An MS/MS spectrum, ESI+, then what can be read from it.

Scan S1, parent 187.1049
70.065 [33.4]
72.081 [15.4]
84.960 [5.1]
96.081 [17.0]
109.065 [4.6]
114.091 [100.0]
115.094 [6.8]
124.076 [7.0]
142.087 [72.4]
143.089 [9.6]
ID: Fragments with one fitting formula: 72.081 C4H10N+. No formula scored well. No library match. Retention time: 29 s.

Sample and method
Organism: Homo sapiens
Instrument: maXis
Run details: extract: 90% ethanol, resuspended in 50% methanol; material: feces (swab extract); method: C18 RP-UHPLC, positive ESI, Bruker maXis Impact HD
Project: feeding study
Tags: human, fecal, swab wash test
Accession: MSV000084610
